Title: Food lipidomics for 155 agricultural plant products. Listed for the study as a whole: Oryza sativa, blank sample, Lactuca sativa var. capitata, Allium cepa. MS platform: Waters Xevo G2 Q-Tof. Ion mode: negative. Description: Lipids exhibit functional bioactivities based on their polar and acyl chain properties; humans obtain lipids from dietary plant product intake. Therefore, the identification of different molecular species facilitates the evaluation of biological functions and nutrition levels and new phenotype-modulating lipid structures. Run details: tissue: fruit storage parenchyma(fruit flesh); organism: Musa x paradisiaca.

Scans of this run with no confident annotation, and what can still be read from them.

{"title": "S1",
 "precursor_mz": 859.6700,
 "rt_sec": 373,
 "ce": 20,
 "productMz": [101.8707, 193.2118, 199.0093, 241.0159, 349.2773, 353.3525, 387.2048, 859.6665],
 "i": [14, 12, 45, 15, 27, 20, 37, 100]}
Best ion formula, uncertain: C52H91O9-. A better scan would help confirm this.

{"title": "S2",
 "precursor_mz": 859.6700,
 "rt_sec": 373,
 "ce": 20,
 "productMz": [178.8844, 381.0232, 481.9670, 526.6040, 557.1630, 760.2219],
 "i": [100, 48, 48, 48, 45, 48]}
Best ion formula, uncertain: C52H91O9-. A better scan would help confirm this.

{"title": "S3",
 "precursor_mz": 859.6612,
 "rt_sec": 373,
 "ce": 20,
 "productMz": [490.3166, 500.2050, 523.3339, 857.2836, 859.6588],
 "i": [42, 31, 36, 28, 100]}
Best ion formula, uncertain: C52H91O9-. A better scan would help confirm this.

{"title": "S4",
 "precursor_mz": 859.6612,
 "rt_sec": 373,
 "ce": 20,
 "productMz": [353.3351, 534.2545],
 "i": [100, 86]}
Best ion formula, uncertain: C52H91O9-. A better scan would help confirm this.

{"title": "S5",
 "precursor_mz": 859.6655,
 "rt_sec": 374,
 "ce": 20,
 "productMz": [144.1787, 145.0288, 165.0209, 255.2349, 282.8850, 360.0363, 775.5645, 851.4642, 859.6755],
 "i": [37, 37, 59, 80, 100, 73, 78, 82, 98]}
Best ion formula, uncertain: C52H91O9-. A better scan would help confirm this. Some main peaks are unassigned, so the spectrum may be mixed.

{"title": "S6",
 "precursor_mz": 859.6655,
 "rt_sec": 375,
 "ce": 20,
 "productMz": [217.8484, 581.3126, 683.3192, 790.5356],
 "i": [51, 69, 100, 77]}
Best ion formula, uncertain: C52H91O9-. A better scan would help confirm this. Some main peaks are unassigned, so the spectrum may be mixed.

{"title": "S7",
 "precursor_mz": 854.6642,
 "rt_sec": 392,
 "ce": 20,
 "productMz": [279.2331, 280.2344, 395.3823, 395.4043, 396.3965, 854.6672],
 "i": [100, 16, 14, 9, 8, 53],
 "assignment": ["C18H31O2-", "", "", "", "", "C49H93NO8P- (precursor)"]}
C49H93NO8P-; most likely C49H94NO8P as [M-H]-. No structure assigned. Class: Glycerophospholipids. A better scan would help confirm this. (p = 0.93)

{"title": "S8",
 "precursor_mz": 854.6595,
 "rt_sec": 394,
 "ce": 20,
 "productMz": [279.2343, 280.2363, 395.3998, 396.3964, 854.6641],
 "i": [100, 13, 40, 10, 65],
 "assignment": ["C18H31O2-", "", "", "", "C49H93NO8P- (precursor)"]}
C49H93NO8P-; most likely C49H94NO8P as [M-H]-. No structure assigned. Class: Glycerophospholipids. A better scan would help confirm this. (p = 0.88)
